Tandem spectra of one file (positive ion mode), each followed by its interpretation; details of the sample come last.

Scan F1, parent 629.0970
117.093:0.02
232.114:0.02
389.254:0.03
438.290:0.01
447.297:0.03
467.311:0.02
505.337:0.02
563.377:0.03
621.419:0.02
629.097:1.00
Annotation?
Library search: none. Formula: undetermined. Small ions: 117.093 C6H13O2+. Elutes at 10.7 min.

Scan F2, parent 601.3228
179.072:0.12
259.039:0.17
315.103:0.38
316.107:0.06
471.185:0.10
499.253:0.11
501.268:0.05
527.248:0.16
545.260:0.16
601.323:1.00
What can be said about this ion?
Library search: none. Candidate ion formulas, none certain: C30H49O12+ (95% of fragment height). Losses from the precursor: C4H8 to 545.260. Elutes at 8.2 min.

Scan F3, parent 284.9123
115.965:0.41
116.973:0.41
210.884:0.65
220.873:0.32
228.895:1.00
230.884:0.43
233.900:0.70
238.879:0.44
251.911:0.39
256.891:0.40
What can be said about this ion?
Reads as inorganic or metal-containing ion. Estimated probability 0.80. Elutes at 10.6 min.

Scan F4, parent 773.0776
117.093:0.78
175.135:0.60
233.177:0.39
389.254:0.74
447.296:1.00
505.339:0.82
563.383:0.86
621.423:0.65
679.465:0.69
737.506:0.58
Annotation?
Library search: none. Formula: undetermined. Small ions: 117.093 C6H13O2+. Elutes at 9.6 min.

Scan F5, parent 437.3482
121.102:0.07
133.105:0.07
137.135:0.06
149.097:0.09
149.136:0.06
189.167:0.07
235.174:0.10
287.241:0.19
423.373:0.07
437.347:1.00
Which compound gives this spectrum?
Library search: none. Formula: undetermined. Small ions: 121.102 C9H13+. Elutes at 8.9 min.

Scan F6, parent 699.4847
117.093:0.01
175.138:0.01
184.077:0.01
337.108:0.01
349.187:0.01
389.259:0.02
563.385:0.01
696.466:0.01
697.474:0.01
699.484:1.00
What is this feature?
Tentative composition C38H69NO8P+. What was isolated is the M+1 isotope of that ion. Elutes at 9.0 min.

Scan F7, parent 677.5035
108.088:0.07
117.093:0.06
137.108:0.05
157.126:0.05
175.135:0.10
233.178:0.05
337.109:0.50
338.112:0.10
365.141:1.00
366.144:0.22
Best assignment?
Tentative composition C37H70N2NaO7+. A better scan would help confirm this. Elutes at 9.0 min.

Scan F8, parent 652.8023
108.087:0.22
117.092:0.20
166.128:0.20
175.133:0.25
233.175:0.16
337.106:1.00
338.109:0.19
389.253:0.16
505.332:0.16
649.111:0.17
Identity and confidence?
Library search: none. Formula: undetermined. Elutes at 11.1 min.

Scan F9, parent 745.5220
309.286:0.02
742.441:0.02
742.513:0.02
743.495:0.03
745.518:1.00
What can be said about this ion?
Tentative composition C38H79KN2O7P+. This ion alone may not settle the call. Elutes at 8.5 min.

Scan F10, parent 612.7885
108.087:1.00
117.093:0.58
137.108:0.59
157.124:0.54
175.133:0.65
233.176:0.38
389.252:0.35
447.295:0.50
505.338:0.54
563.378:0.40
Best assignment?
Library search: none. Formula: undetermined. Small ions: 157.124 C9H17O2+. Elutes at 10.7 min.

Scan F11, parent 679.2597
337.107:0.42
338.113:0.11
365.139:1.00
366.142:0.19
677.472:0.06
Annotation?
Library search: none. Candidate ion formulas, none certain: C33H43O15+ (84% of fragment height). Elutes at 9.4 min.

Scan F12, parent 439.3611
95.088:0.08
121.103:0.09 (C9H13+)
133.103:0.06 (C10H13+)
135.114:0.07
137.136:0.06
163.149:0.05 (C12H19+)
215.188:0.08
301.220:0.06 (C20H29O2+ loss of C10H18)
421.349:0.07 (C30H45O+ loss of H2O)
439.363:1.00 (C30H47O2+ precursor)
Annotation?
Tentative composition C30H47O2+. Estimated probability 0.61. Elutes at 9.1 min.
Ranked candidates for C30H46O2 [M+H]+: CC(C)C1=C2CCC3(C)C(CCC4C5C6(CCC5(C(C)C)OC6=O)CCC43C)C2(C)CC1: 0.16; CC(C)C1=C2CCC3(C)C(CCC4C5C6(CCC(C)C5(C)OC6=O)CCC43C)C2(C)CC1: 0.04; other: 0.80

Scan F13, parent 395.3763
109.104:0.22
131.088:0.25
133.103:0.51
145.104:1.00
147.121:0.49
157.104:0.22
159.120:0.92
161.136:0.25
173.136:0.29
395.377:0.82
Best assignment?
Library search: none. Formula: undetermined. Elutes at 7.8 min.

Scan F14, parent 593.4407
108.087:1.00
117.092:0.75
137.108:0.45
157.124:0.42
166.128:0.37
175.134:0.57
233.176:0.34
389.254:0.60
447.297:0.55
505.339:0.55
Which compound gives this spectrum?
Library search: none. Formula: undetermined. Small ions: 157.124 C9H17O2+. Elutes at 10.4 min.

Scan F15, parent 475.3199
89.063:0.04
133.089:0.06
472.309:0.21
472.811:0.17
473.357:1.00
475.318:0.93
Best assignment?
Tentative composition C27H43N2O5+. This spectrum alone may not be enough to confirm it. Some main peaks are unassigned, so the spectrum may be mixed. Elutes at 7.2 min.

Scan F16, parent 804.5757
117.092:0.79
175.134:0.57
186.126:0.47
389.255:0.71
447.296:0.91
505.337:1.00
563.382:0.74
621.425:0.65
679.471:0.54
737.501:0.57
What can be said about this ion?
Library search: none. Formula: undetermined. Elutes at 9.8 min.

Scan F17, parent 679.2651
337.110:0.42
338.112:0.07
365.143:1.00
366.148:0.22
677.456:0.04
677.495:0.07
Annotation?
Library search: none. Candidate ion formulas, none certain: C33H43O15+ (76% of fragment height). Elutes at 8.2 min.

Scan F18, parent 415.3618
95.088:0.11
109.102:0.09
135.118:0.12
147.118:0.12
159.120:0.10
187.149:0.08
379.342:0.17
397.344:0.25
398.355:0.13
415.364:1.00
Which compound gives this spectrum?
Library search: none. Formula: undetermined. Losses from the precursor: 2 H2O to 379.342. Small ions: 135.118 C10H15+, 109.102 C8H13+. Elutes at 9.2 min.

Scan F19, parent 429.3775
95.087:0.06 (C7H11+)
133.104:0.06
135.118:0.06 (C10H15+)
159.117:0.09 (C12H15+)
163.151:0.06
175.113:0.14 (C12H15O+)
393.357:0.12 (C29H45+ loss of 2 H2O)
411.367:0.21 (C29H47O+ loss of H2O)
412.372:0.08
429.378:1.00 (C29H49O2+ precursor)
Annotation?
Tentatively CCC(CCC(C)C1CCC2C3C(=O)C=C4CC(O)CCC4(C)C3CCC12C)C(C)C or a related isomer (C29H48O2, [M+H]+). Class: Steroids and steroid derivatives. Estimated probability 0.50. Elutes at 9.4 min.
Ranked candidates for C29H48O2 [M+H]+: CCC(CCC(C)C1CCC2C3C(=O)C=C4CC(O)CCC4(C)C3CCC12C)C(C)C: 0.24; 6alpha-hydroxystigmast-4-en-3-one, CCC(CCC(C)C1CCC2C3CC(O)C4=CC(=O)CCC4(C)C3CCC12C)C(C)C: 0.10; CCC(CCC(C)C1CCC2C3C(C=O)=C4CC(O)CCC4(C)C3CCC12C)C(C)C: 0.05; other: 0.61

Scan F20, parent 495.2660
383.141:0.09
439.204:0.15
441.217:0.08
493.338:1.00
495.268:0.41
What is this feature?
Composition C30H40O4P+; not identified further. A better scan would help confirm this. Some main peaks are unassigned, so the spectrum may be mixed. Elutes at 8.1 min.

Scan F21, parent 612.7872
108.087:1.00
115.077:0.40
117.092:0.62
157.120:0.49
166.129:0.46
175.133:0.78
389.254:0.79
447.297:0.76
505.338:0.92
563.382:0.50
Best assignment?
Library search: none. Formula: undetermined. Elutes at 10.7 min.

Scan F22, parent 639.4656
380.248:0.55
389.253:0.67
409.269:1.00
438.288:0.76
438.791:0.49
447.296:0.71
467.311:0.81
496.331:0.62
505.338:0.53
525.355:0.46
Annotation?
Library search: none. Formula: undetermined. Elutes at 10.9 min.

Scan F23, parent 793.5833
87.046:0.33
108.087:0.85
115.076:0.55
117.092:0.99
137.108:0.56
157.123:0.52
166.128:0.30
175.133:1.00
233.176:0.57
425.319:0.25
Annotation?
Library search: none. Formula: undetermined. Small ions: 137.108 C8H13N2+, 87.046 C4H7O2+. Elutes at 9.8 min.

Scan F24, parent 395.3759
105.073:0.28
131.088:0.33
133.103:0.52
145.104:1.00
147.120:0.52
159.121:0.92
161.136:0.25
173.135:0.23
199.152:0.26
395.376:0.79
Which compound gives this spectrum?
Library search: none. Formula: undetermined. Elutes at 7.9 min.

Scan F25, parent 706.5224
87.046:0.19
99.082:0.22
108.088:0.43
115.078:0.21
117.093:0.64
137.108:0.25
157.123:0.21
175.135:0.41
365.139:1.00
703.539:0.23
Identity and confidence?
Tentative composition C41H73NO6P+. This ion alone may not settle the call. Elutes at 9.2 min.

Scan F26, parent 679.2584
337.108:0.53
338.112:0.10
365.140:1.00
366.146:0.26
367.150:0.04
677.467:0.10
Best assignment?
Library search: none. Candidate ion formulas, none certain: C33H43O15+ (79% of fragment height); C31H44NaO15+ (79% of fragment height). Elutes at 9.4 min.

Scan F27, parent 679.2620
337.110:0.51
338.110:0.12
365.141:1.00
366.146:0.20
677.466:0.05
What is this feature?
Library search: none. Candidate ion formulas, none certain: C33H43O15+ (77% of fragment height). Elutes at 8.7 min.

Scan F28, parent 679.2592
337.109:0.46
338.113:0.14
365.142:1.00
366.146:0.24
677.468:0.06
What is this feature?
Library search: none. Candidate ion formulas, none certain: C33H43O15+ (75% of fragment height); C31H44NaO15+ (75% of fragment height). Elutes at 8.7 min.

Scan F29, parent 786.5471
186.126:0.01 (C11H17NNa+)
243.212:0.01
260.238:0.01
389.257:0.01
447.288:0.01
505.338:0.02
563.379:0.01
679.467:0.01
737.494:0.01
786.545:1.00 (C44H78NNaO7P+ precursor)
Annotation?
Tentative composition C44H78NNaO7P+. This ion alone may not settle the call. Estimated probability 0.64. Elutes at 9.5 min.

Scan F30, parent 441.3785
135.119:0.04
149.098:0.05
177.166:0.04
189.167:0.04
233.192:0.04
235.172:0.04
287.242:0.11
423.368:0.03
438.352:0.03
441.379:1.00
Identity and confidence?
Tentative composition C30H49O2+. A better scan would help confirm this. Elutes at 8.9 min.

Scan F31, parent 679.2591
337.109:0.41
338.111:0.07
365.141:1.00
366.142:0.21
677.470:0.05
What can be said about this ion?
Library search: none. Candidate ion formulas, none certain: C33H43O15+ (80% of fragment height); C31H44NaO15+ (80% of fragment height). Elutes at 9.3 min.

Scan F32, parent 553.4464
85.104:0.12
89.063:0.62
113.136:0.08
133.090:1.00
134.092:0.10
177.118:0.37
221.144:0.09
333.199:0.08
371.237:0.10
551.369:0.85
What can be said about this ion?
Tentative composition C28H61N2O8+. This ion alone may not settle the call. Some main peaks are unassigned, so the spectrum may be mixed. Elutes at 7.3 min.

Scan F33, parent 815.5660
117.092:0.01 (C6H13O2+)
175.135:0.01 (C9H19O3+)
186.124:0.02
233.177:0.02 (C12H25O4+)
337.103:0.01
505.337:0.02 (C28H51NaO4P+)
563.383:0.02
679.465:0.01
795.544:0.01
815.566:1.00 (C46H81NaO8P+ precursor)
What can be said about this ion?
Tentative composition C46H81NaO8P+. This ion alone may not settle the call. Estimated probability 0.61. Elutes at 9.7 min.

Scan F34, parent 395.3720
95.087:0.32 (C7H11+)
131.088:0.26 (C10H11+)
133.103:0.50 (C10H13+)
145.102:1.00 (C11H13+)
147.118:0.63 (C11H15+)
157.103:0.30 (C12H13+)
159.118:1.00 (C12H15+)
173.134:0.32 (C13H17+)
199.150:0.26 (C15H19+ loss of C14H28)
395.373:0.91 (C29H47+ precursor)
What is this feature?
Tentative composition C29H47+. Class: Steroids and steroid derivatives. A better scan would help confirm this. Estimated probability 0.85. Elutes at 9.2 min.
Ranked candidates: Ikshusterol, CCC(CCC(C)C1CCC2C3C(O)C=C4CC(O)CCC4(C)C3CCC12C)C(C)C as [M+H-2H2O]+: 0.15; Stigmast-4-ene-3,6-diol, CCC(CCC(C)C1CCC2C3CC(O)C4=CC(O)CCC4(C)C3CCC12C)C(C)C as [M+H-2H2O]+: 0.04; CCC(CCC(C)C1CCC2C3C=CC4=CC=CCC4(C)C3CCC12C)C(C)C as [M+H]+: 0.03; other: 0.78

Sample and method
Organism: Homo sapiens
Instrument: maXis
Preparation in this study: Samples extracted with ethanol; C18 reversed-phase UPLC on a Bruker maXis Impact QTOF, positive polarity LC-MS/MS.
Clinical group: healthy late preterm infant
Material: skin swab
Method: C18 RP-UPLC maXis Impact positive mode
